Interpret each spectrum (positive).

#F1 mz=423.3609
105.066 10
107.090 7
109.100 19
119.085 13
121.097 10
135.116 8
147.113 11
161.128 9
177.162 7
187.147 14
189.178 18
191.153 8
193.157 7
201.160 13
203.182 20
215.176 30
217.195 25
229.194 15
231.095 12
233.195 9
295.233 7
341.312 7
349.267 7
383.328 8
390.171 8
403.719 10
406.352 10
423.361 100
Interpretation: Composition C30H47O+; not identified further. Elutes at 8.5 min.

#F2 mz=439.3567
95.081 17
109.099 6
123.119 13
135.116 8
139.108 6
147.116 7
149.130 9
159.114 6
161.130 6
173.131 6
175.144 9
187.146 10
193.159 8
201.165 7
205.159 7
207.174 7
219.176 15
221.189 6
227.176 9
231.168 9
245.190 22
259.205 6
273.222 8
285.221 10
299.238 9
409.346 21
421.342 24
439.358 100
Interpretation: Composition C30H47O2+; not identified further. Elutes at 8.8 min.

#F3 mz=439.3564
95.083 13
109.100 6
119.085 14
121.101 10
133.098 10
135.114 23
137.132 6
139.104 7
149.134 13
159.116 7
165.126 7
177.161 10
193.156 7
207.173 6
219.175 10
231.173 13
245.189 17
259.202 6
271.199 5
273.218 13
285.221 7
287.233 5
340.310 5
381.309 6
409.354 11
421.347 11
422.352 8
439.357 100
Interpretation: Composition C30H47O2+; not identified further. Elutes at 8.8 min.

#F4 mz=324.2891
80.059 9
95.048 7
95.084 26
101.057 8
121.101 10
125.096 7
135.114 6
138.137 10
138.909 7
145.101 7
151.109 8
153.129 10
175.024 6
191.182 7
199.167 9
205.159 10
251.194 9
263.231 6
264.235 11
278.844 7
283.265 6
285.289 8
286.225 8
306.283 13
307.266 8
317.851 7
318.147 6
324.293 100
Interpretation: Formula: undetermined. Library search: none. Elutes at 8.5 min.

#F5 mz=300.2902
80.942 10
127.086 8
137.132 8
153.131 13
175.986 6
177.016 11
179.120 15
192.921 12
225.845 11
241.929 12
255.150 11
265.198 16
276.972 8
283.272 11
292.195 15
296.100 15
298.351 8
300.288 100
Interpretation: Ion formula probably C18H38NO2+. A better scan would help confirm this. Some main peaks are unassigned, so the spectrum may be mixed. Elutes at 8.9 min.

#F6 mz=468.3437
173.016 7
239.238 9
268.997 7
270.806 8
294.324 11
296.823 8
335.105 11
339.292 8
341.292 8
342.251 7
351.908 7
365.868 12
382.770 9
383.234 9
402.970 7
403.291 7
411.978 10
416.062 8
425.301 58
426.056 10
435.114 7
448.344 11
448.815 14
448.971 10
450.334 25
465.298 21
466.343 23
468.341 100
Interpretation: Composition C23H51NO6P+; not identified further. A better scan would help confirm this. Elutes at 8.6 min.

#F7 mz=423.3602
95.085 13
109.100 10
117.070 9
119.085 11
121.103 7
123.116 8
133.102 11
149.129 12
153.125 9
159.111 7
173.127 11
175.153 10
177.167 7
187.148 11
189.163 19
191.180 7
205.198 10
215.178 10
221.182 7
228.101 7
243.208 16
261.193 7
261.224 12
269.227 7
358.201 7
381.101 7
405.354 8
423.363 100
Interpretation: Composition C30H47O+; not identified further. Elutes at 8.5 min.

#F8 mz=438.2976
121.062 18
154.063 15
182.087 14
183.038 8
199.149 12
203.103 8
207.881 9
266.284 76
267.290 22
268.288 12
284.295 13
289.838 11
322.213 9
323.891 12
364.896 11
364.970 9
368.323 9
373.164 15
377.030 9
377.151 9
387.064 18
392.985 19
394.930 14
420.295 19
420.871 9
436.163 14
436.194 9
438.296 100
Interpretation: Ion formula probably C21H45NO6P+. Elutes at 7.7 min.

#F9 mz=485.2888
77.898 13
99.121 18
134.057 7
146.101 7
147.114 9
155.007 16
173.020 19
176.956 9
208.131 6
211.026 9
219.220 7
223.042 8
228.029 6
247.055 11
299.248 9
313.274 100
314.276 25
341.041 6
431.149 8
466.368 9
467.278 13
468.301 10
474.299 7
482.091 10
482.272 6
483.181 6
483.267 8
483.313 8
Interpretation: Probably LPG 16:0, C22H45O9P, as [M+H]+. Estimated probability 0.75. Elutes at 7.9 min.
Peaks:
467.278 C22H44O8P+ (loss of H2O)
313.274 C19H37O3+
247.055 C6H16O8P+
173.020 C3H10O6P+

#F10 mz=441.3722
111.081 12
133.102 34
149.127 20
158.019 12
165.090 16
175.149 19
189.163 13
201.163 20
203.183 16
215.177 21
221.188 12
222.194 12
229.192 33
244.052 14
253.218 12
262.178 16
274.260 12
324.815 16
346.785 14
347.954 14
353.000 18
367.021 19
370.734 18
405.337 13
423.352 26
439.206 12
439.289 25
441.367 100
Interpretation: Ion formula probably C30H49O2+. Some main peaks are unassigned, so the spectrum may be mixed. Elutes at 8.3 min.

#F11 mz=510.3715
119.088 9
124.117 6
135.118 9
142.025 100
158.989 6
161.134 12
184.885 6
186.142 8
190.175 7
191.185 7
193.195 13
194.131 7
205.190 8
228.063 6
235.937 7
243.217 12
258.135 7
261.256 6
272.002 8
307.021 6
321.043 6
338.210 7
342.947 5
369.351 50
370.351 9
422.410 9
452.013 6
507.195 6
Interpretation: [M+H]+ of C29H52NO4P; a weak lead is CC(C)CCCC(C)C1CCC2C3CC=C4CC(OP(=O)(O)OCCN)CCC4(C)C3CCC12C or something close to it. A better scan would help confirm this. Estimated probability 0.54. Elutes at 9.2 min.
Peaks:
369.351 C27H45+
261.256 C19H33+
193.195 C14H25+
142.025 C2H9NO4P+
Possible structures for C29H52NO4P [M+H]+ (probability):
CC(C)CCCC(C)C1CCC2C3CC=C4CC(OP(=O)(O)OCCN)CCC4(C)C3CCC12C (17%)
other (83%)

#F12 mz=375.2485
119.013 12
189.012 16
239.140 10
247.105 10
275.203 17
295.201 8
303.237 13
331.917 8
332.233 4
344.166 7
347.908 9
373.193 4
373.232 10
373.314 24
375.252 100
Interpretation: Ion formula probably C21H36NaO4+. A better scan would help confirm this. Elutes at 8.4 min.

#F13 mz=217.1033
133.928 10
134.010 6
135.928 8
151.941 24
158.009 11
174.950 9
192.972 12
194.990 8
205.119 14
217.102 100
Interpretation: Reads as inorganic or metal-containing ion. A better scan would help confirm this. Estimated probability 0.75. Elutes at 8.9 min.

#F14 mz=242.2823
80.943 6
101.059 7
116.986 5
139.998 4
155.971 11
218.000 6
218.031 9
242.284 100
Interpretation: Ion formula probably C16H36N+. A better scan would help confirm this. Elutes at 8.2 min.

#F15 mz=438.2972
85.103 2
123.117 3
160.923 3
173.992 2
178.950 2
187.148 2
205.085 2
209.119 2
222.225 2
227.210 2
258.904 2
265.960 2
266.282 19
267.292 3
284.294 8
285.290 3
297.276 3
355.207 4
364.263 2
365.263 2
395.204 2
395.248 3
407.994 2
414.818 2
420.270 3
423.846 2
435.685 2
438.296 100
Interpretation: Ion formula probably C21H45NO6P+. Estimated probability 0.61. Elutes at 7.7 min.
Peaks:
438.296 C21H45NO6P+ precursor
364.263 C18H39NO4P+ (loss of C3H6O2)
297.276 C19H37O2+
284.294 C18H38NO+
266.282 C18H36N+
205.085 C12H13O3+
187.148 C14H19+
123.117 C9H15+

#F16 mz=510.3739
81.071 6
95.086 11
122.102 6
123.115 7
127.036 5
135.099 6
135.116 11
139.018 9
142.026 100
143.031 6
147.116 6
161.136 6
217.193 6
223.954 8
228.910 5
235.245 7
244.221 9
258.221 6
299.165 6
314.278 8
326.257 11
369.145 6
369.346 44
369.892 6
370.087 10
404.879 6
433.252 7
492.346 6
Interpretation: [M+H]+ of C29H52NO4P; a weak lead is CC(C)CCCC(C)C1CCC2C3CC=C4CC(OP(=O)(O)OCCN)CCC4(C)C3CCC12C or something close to it. A better scan would help confirm this. Estimated probability 0.50. Elutes at 9.2 min.
Peaks:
258.221 C18H28N+
217.193 C16H25+
147.116 C11H15+
142.026 C2H9NO4P+
135.116 C10H15+
123.115 C9H15+
95.086 C7H11+
81.071 C6H9+
Possible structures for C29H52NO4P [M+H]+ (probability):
CC(C)CCCC(C)C1CCC2C3CC=C4CC(OP(=O)(O)OCCN)CCC4(C)C3CCC12C (16%)
other (84%)

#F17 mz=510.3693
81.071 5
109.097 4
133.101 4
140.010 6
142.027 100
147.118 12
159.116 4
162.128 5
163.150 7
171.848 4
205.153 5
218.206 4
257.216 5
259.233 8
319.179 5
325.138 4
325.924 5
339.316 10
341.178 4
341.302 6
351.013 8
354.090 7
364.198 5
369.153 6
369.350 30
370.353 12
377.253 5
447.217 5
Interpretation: [M+H]+ of C29H52NO4P; a weak lead is CC(C)CCCC(C)C1CCC2C3CC=C4CC(OP(=O)(O)OCCN)CCC4(C)C3CCC12C or something close to it. Estimated probability 0.58. Elutes at 9.2 min.
Peaks:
369.350 C27H45+
162.128 C11H16N+
159.116 C12H15+
142.027 C2H9NO4P+
140.010 C2H7NO4P+
133.101 C10H13+
Possible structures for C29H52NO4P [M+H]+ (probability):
CC(C)CCCC(C)C1CCC2C3CC=C4CC(OP(=O)(O)OCCN)CCC4(C)C3CCC12C (22%)
other (78%)

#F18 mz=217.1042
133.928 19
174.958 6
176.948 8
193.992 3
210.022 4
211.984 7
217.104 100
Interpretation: Reads as inorganic or metal-containing ion. A better scan would help confirm this. Estimated probability 0.78. Elutes at 8.9 min.

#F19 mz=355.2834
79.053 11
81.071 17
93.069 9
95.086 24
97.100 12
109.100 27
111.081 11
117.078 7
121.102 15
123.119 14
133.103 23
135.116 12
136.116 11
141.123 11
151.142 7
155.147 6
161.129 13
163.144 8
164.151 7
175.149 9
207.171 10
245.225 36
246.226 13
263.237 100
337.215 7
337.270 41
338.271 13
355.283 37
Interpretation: Probably MG 18:2, C21H38O4, as [M+H]+. Estimated probability 0.75. Elutes at 9.0 min.
Peaks:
355.283 C21H39O4+ precursor
337.270 C21H37O3+ (loss of H2O)
263.237 C18H31O+ (loss of C3H8O3)
245.225 C18H29+
175.149 C13H19+
135.116 C10H15+
109.100 C8H13+
97.100 C7H13+
95.086 C7H11+
93.069 C7H9+
79.053 C6H7+

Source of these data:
Acquired on: maXis
Run type: pooled QC
Data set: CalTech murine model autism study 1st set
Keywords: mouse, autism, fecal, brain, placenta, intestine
